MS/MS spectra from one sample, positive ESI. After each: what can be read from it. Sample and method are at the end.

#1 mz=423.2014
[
167.0706   100% <C9H11O3+>;
168.0762   9%;
181.0851   7% <C10H13O3+>;
193.0855   19% <C11H13O3+>;
233.1173   9% <C14H17O3+>;
355.1555   22% <C21H23O5+ (CH8O3 lost)>;
356.1604   7%;
387.1815   25% <C22H27O6+ (2 H2O lost)>;
405.1875   27% <C22H29O7+ (H2O lost)>;
406.1909   9%
]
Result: Tentatively 5,5'-Dimethoxysecoisolariciresinol, COc1cc(CC(CO)C(CO)Cc2cc(OC)c(O)c(OC)c2)cc(OC)c1O (C22H30O8, [M+H]+). Class: Dibenzylbutane lignans. Retention 181 s.
Possible structures for C22H30O8 [M+H]+ (probability): 5,5'-Dimethoxysecoisolariciresinol, COc1cc(CC(CO)C(CO)Cc2cc(OC)c(O)c(OC)c2)cc(OC)c1O (0.56); something else (0.44)

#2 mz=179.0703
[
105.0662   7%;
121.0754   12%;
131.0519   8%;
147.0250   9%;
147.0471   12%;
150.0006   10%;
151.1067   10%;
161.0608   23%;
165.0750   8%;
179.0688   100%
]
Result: Ion C10H11O3+, likely [M+H]+ of C10H10O3; structure open. Retention 181 s.

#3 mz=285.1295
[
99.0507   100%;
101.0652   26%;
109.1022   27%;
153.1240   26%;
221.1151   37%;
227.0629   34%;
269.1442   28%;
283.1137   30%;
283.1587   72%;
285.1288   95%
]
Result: Ion formula probably C12H22NaO6+. This ion alone may not settle the call. Much of the strong signal is not assigned to this ion. Retention 182 s.

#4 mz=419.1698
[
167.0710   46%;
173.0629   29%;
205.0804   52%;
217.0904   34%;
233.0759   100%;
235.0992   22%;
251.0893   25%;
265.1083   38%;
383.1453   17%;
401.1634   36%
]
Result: Ion formula probably C22H27O8+. Retention 184 s.

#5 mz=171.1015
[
83.0876   7%;
97.1017   54% <C7H13+ (C2H2O3 lost)>;
98.1074   6%;
107.0892   11%;
111.0830   3%;
125.0969   100% <C8H13O+ (CH2O2 lost)>;
126.0983   8%;
135.0720   2%;
143.1068   4%;
153.0944   9%
]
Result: Ion C9H15O3+, likely [M+H]+ of C9H14O3; structure open. A better scan would help confirm this. Retention 185 s.

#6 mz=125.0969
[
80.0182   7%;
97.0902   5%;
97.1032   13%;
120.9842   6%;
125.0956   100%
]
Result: The ion is C8H13O+. A better scan would help confirm this. Retention 186 s.

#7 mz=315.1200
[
105.0360   14%;
148.9938   3%;
149.0605   100% <C9H9O2+ (*CCOC(=O)c1ccccc1)>;
150.0377   3%;
150.0663   6%;
227.0684   2%;
245.0657   3%;
263.0775   10%
]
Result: Likely Diethylene glycol dibenzoate, O=C(OCCOCCOC(=O)c1ccccc1)c1ccccc1 (C18H18O5, [M+H]+). A better scan would help confirm this. Retention 186 s.
Possible structures for C18H18O5 [M+H]+ (probability): Diethylene glycol dibenzoate, O=C(OCCOCCOC(=O)c1ccccc1)c1ccccc1 (0.82); something else (0.18)

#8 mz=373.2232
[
95.0898   13%;
107.0871   10% <C8H11+>;
109.1001   14% <C8H13+>;
119.0881   11%;
135.1161   17% <C10H15+>;
175.1478   33% <C13H19+>;
189.1107   11% <C9H17O4+>;
193.1618   43%;
211.1670   100% <C13H23O2+>;
212.1735   42%
]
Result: Ion C19H33O7+, likely [M+H]+ of C19H32O7; structure open. A better scan would help confirm this. Retention 187 s.
Possible structures for C19H32O7 [M+H]+ (probability): Megastigm-5-en-4-one 9-glucoside, CC1=C(CCC(C)OC2OC(CO)C(O)C(O)C2O)C(C)(C)CCC1=O (0.17); CC1=CC(=O)CC(C)(C)C1CCC(C)OC1OC(CO)C(O)C(O)C1O (0.03); something else (0.80)

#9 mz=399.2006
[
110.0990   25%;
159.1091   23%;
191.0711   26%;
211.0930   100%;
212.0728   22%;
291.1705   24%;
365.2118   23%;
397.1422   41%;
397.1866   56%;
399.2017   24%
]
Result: Ion formula probably C18H32NaO8+. This ion alone may not settle the call. Retention 187 s.

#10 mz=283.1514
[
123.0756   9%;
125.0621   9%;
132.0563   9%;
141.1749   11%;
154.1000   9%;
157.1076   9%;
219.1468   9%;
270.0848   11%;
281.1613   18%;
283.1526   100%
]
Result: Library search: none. No confident formula. Retention 189 s.

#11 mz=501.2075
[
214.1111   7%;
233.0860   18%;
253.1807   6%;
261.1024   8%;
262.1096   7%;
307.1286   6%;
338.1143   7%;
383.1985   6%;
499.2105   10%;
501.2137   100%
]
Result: The ion is C25H34NaO9+. This ion alone may not settle the call. Retention 190 s.

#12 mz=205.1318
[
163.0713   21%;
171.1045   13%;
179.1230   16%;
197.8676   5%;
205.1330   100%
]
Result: Ion formula probably C10H18N2NaO+. A better scan would help confirm this. Retention 194 s.

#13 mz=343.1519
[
83.0555   5%;
105.0339   20% <C7H5O+>;
163.0210   8%;
163.0357   6%;
163.0762   100% <C10H11O2+>;
164.0828   8%;
173.0977   5% <C12H13O+>;
238.9992   8%;
283.0298   12%;
284.0190   7%
]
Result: Likely Di(propylene glycol) dibenzoate, CC(COCC(C)OC(=O)c1ccccc1)OC(=O)c1ccccc1 or a close isomer (C20H22O5, [M+H]+). Retention 194 s.
Possible structures for C20H22O5 [M+H]+ (probability): Di(propylene glycol) dibenzoate, CC(COCC(C)OC(=O)c1ccccc1)OC(=O)c1ccccc1 (0.43); 2-(2-benzoyloxypropoxy)propyl benzoate, CC(COC(=O)c1ccccc1)OCC(C)OC(=O)c1ccccc1 (0.07); something else (0.50)

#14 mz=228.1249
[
105.0359   29%;
149.0600   100% <C9H9O2+ (*CCOC(=O)c1ccccc1)>;
150.0660   5%;
197.0005   2%;
211.0578   7%;
211.0967   79% <C11H15O4+ (NH3 lost)>;
212.0985   6%;
215.0170   3%
]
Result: Likely 2-(2-Hydroxyethoxy)ethyl benzoate, O=C(OCCOCCO)c1ccccc1 (C11H14O4, [M+NH4]+). Class: Benzene and substituted derivatives. Retention 196 s.
Possible structures for C11H14O4 [M+NH4]+ (probability): 2-(2-Hydroxyethoxy)ethyl benzoate, O=C(OCCOCCO)c1ccccc1 (0.79); something else (0.21)

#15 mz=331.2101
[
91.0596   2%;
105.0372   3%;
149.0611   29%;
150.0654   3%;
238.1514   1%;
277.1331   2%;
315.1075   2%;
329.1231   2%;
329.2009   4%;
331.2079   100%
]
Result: The ion is C15H32NaO6+. This ion alone may not settle the call. Retention 198 s.

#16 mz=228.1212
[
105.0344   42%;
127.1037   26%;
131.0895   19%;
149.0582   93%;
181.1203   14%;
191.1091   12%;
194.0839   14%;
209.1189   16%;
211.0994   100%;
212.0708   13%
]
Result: The ion is C11H18NO4+. A better scan would help confirm this. Much of the strong signal is not assigned to this ion. Retention 199 s.

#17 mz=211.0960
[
105.0346   26% <C7H5O+ benzoyl>;
106.0424   3%;
149.0603   100% <C9H9O2+ (*CCOC(=O)c1ccccc1)>;
150.0643   8%;
211.0958   11% <C11H15O4+ precursor>
]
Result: Likely 2-(2-Hydroxyethoxy)ethyl benzoate, O=C(OCCOCCO)c1ccccc1 (C11H14O4, [M+H]+). Class: Benzene and substituted derivatives. Retention 199 s.
Possible structures for C11H14O4 [M+H]+ (probability): 2-(2-Hydroxyethoxy)ethyl benzoate, O=C(OCCOCCO)c1ccccc1 (0.76); something else (0.24)

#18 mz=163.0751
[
105.0328   30% <C7H5O+ (C3H6O lost)>;
108.9957   12%;
137.0163   11%;
163.0753   100% <C10H11O2+ precursor>
]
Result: Ion C10H11O2+, likely [M+H]+ of C10H10O2; structure open. Retention 200 s.
Possible structures for C10H10O2 [M+H]+ (probability): Benzoylacetone, CC(=O)CC(=O)c1ccccc1 (0.30); Allyl benzoate, C=CCOC(=O)c1ccccc1 (0.12); [6-(2-methoxyethenyl)cyclohexa-2,4-dien-1-ylidene]methanone, COC=CC1C=CC=CC1=C=O (0.09); something else (0.49)

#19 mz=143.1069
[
83.0925   10%;
97.1013   46% <C7H13+ (CH2O2 lost)>;
98.1109   9%;
106.9664   8%;
107.0897   10%;
125.0957   85% <C8H13O+ (H2O lost)>;
126.1011   24%;
143.1068   100% <C8H15O2+ precursor>
]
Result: Ion C8H15O2+, likely [M+H]+ of C8H14O2; structure open. A better scan would help confirm this. Retention 200 s.
Possible structures for C8H14O2 [M+H]+ (probability): CCCC1CCCC(=O)O1 (0.34); gamma-Octanolactone, CCCCC1CCC(=O)O1 (0.11); something else (0.55)

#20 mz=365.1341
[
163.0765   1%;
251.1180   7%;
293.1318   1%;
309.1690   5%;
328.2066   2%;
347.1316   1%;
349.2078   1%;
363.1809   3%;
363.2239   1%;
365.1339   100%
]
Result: Ion formula probably C20H22NaO5+. This ion alone may not settle the call. Retention 201 s.

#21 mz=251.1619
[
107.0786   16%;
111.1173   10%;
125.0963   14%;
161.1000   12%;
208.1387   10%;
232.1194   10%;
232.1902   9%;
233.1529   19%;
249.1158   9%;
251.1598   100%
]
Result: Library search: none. No confident formula. Precursor loses H2O to 233.1529. Small ions: 111.1173 C8H15+. Retention 201 s.

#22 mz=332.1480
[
105.0385   16%;
121.1046   9%;
125.0588   11% <C7H9O2+>;
149.0096   17%;
149.0611   100% <C9H9O2+>;
150.0626   18%;
211.0673   10%;
279.1754   10%;
315.1166   14%;
330.2219   16%
]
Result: Ion formula probably C18H22NO5+. Retention 202 s.

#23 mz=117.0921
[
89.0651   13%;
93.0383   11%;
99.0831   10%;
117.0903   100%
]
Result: The ion is C6H13O2+. A better scan would help confirm this. Retention 203 s.

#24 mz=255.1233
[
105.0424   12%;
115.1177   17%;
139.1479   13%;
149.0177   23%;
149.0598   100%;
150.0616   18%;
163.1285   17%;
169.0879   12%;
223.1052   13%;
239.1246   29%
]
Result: Ion formula probably C13H19O5+. A better scan would help confirm this. Retention 206 s.

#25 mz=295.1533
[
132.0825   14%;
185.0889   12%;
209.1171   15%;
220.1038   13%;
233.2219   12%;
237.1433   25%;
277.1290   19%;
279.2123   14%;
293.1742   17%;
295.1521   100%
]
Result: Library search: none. No confident formula. Retention 208 s.

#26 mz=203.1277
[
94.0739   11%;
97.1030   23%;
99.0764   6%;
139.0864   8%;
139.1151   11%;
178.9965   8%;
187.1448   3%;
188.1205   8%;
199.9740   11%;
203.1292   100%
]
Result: The ion is C10H19O4+. A better scan would help confirm this. Retention 211 s.

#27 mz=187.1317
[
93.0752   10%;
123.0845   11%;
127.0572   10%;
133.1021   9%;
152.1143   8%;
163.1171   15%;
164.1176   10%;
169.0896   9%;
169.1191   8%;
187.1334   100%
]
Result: Ion formula probably C10H19O3+. Retention 212 s.

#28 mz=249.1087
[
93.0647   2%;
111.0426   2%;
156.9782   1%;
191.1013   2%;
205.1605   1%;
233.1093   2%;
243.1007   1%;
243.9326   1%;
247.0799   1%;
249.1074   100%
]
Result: Ion formula probably C12H18NaO4+. This ion alone may not settle the call. Retention 220 s.

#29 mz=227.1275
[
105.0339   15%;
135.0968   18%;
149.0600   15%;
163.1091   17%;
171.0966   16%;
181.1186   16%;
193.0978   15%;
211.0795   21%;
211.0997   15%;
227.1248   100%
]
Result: The ion is C12H19O4+. A better scan would help confirm this. Much of the strong signal is not assigned to this ion. Retention 221 s.

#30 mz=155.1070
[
91.0559   5% <C7H7+ (C2H8O2 lost)>;
93.0678   5%;
95.0852   28% <C7H11+ (C2H4O2 lost)>;
99.0481   6%;
101.0569   6%;
109.1004   22% <C8H13+ (CH2O2 lost)>;
119.0836   8% <C9H11+ (2 H2O lost)>;
127.1176   6%;
137.0940   12%;
155.1070   100% <C9H15O2+ precursor>
]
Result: Ion C9H15O2+, likely [M+H]+ of C9H14O2; structure open. A better scan would help confirm this. Retention 223 s.

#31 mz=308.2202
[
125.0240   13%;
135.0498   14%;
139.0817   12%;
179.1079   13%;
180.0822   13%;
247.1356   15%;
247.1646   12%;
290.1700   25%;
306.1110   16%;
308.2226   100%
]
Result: Ion formula probably C18H30NO3+. A better scan would help confirm this. Retention 225 s.

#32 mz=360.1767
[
105.0372   15%;
119.0924   7%;
163.0332   9%;
163.0757   100% <C10H11O2+>;
171.0951   9%;
174.0798   9%;
223.0955   8% <C12H15O4+>;
248.1894   7%;
340.2403   7%;
343.1508   7% <C20H23O5+ (NH3 lost)>
]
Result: Ion formula probably C20H26NO5+. A better scan would help confirm this. Retention 227 s.

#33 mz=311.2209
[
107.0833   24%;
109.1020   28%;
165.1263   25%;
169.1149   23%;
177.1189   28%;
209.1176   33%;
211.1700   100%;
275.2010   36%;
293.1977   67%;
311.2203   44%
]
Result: Ion formula probably C18H31O4+. Much of the strong signal is not assigned to this ion. Retention 228 s.

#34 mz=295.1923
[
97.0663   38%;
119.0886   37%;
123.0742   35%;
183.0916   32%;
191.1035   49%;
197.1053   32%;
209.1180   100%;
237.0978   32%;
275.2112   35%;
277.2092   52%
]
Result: Ion formula probably C17H27O4+. A better scan would help confirm this. Much of the strong signal is not assigned to this ion. Retention 229 s.

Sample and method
Source given for the study: environmental samples
Mass spectrometer: maXis
Treatment: cadaver decomposition
Material: soil swab near human cadaver
Setting: temperate forest facility
Method: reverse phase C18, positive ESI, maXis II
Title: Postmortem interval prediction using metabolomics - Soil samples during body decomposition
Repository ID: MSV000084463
